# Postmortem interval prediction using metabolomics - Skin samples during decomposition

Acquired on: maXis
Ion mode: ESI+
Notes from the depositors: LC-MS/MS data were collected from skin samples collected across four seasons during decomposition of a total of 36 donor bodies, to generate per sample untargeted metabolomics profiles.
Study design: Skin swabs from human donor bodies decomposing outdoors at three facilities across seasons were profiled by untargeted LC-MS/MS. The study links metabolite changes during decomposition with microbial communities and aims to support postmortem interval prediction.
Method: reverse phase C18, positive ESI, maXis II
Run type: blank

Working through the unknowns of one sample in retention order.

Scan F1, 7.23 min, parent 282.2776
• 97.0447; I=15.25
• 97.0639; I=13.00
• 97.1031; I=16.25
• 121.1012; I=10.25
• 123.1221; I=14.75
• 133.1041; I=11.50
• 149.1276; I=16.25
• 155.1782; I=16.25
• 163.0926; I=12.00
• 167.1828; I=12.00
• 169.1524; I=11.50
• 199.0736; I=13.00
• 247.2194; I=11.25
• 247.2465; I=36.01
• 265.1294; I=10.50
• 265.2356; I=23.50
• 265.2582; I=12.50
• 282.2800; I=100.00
Ion formula probably C18H36NO+. Some main peaks are unassigned, so the spectrum may be mixed.

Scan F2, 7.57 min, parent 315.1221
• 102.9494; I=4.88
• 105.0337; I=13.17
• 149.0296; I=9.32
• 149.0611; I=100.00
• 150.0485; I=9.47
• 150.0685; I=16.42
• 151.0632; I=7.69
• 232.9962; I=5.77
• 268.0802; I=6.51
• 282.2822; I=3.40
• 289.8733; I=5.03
Likely Diethylene glycol dibenzoate, O=C(OCCOCCOC(=O)c1ccccc1)c1ccccc1 (C18H18O5, [M+H]+). A better scan would help confirm this. Estimated probability 0.87.
Candidates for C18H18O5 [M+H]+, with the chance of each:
- Diethylene glycol dibenzoate, O=C(OCCOCCOC(=O)c1ccccc1)c1ccccc1: 0.87
- none of these: 0.13

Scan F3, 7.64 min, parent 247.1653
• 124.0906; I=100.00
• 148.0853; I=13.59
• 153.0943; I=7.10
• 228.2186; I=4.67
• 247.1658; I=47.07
The ion is C12H19N6+. A better scan would help confirm this. Some main peaks are unassigned, so the spectrum may be mixed.

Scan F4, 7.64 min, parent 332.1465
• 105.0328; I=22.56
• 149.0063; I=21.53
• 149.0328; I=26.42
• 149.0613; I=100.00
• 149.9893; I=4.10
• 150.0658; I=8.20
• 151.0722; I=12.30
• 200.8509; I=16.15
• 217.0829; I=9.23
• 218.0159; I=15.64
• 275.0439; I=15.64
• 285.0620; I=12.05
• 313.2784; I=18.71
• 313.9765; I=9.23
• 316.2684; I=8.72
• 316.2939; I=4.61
The ion is C18H22NO5+. A better scan would help confirm this. Estimated probability 0.93.

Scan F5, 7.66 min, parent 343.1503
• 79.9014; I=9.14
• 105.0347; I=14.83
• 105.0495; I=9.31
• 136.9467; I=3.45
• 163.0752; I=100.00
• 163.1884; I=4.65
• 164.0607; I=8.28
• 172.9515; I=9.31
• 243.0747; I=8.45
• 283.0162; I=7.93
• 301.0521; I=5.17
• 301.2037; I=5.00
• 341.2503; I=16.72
Likely Di(propylene glycol) dibenzoate, CC(COCC(C)OC(=O)c1ccccc1)OC(=O)c1ccccc1 (C20H22O5, [M+H]+). Estimated probability 0.81.
Candidates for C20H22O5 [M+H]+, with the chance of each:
- Di(propylene glycol) dibenzoate, CC(COCC(C)OC(=O)c1ccccc1)OC(=O)c1ccccc1: 0.81
- none of these: 0.19

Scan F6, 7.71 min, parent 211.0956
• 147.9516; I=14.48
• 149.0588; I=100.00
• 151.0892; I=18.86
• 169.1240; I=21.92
Ion C11H15O4+, likely [M+H]+ of C11H14O4; structure open. Estimated probability 0.72.
Candidates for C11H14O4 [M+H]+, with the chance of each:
- 2-(2-Hydroxyethoxy)ethyl benzoate, O=C(OCCOCCO)c1ccccc1: 0.28
- none of these: 0.72

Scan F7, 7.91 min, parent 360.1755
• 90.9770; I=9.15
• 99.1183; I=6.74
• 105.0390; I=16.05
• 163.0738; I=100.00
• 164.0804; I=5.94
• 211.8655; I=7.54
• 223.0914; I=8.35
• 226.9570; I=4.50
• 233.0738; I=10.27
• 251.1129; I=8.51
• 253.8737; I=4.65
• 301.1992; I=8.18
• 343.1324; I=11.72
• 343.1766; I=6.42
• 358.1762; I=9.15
The ion is C20H26NO5+. A better scan would help confirm this. Estimated probability 0.96.

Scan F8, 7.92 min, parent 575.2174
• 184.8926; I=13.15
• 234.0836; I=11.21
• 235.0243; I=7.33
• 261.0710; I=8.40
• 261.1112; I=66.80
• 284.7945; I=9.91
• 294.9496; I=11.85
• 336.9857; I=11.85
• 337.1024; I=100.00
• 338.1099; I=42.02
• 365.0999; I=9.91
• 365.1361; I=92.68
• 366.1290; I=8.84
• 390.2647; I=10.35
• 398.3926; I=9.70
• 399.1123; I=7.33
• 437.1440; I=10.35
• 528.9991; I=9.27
Ion C31H36NaO9+, likely [M+Na]+ of C31H36O9; structure open. A better scan would help confirm this. Estimated probability 0.74.

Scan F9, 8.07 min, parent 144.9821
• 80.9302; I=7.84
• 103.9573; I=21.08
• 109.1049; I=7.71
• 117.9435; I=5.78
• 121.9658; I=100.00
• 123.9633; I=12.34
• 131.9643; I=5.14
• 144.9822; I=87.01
Likely inorganic or metal-containing ion. Estimated probability 0.80.

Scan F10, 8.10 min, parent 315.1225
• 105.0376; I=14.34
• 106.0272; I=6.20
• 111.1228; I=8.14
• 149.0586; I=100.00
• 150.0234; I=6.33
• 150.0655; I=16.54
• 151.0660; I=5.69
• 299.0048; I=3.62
Likely Diethylene glycol dibenzoate, O=C(OCCOCCOC(=O)c1ccccc1)c1ccccc1 (C18H18O5, [M+H]+). A better scan would help confirm this. Estimated probability 0.87.
Candidates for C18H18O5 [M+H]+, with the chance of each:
- Diethylene glycol dibenzoate, O=C(OCCOCCOC(=O)c1ccccc1)c1ccccc1: 0.87
- none of these: 0.13

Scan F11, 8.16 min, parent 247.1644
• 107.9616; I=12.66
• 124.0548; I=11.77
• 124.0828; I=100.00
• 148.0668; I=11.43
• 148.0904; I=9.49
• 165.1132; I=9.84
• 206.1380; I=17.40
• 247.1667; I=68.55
The ion is C12H19N6+. A better scan would help confirm this. Some main peaks are unassigned, so the spectrum may be mixed.

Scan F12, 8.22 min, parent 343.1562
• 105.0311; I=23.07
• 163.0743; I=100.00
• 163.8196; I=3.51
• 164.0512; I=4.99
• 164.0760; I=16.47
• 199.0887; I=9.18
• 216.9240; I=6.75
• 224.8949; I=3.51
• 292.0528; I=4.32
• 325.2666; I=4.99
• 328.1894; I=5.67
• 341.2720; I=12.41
[M+H]+ of C20H22O5; a weak lead is Di(propylene glycol) dibenzoate, CC(COCC(C)OC(=O)c1ccccc1)OC(=O)c1ccccc1 or something close to it. A better scan would help confirm this. Estimated probability 0.67.
Candidates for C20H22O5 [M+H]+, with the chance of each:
- Di(propylene glycol) dibenzoate, CC(COCC(C)OC(=O)c1ccccc1)OC(=O)c1ccccc1: 0.35
- 2-(2-benzoyloxypropoxy)propyl benzoate, CC(COC(=O)c1ccccc1)OCC(C)OC(=O)c1ccccc1: 0.04
- 3-(3-benzoyloxypropoxy)propyl benzoate, O=C(OCCCOCCCOC(=O)c1ccccc1)c1ccccc1: 0.04
- none of these: 0.57

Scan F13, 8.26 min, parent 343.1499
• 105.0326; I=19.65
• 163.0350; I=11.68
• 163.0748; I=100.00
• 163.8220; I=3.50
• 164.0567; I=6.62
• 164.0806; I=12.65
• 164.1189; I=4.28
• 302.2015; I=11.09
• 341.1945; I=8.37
[M+H]+ of C20H22O5; best candidate, uncertain: Di(propylene glycol) dibenzoate, CC(COCC(C)OC(=O)c1ccccc1)OC(=O)c1ccccc1. A better scan would help confirm this. Estimated probability 0.61.
Candidates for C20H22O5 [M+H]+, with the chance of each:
- Di(propylene glycol) dibenzoate, CC(COCC(C)OC(=O)c1ccccc1)OC(=O)c1ccccc1: 0.61
- 2-(2-benzoyloxypropoxy)propyl benzoate, CC(COC(=O)c1ccccc1)OCC(C)OC(=O)c1ccccc1: 0.04
- none of these: 0.35

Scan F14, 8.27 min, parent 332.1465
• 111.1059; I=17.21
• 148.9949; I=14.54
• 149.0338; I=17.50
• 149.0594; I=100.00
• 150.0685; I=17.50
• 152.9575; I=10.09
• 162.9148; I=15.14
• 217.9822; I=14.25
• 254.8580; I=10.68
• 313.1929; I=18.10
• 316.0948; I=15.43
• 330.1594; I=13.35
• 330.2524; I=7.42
The ion is C18H22NO5+. A better scan would help confirm this. Estimated probability 0.91.
Candidates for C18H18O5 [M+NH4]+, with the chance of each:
- Diethylene glycol dibenzoate, O=C(OCCOCCOC(=O)c1ccccc1)c1ccccc1: 0.30
- none of these: 0.70

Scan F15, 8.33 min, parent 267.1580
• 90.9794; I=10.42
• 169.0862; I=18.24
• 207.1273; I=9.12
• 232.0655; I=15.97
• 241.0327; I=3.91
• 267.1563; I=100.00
The ion is C15H23O4+. A better scan would help confirm this.
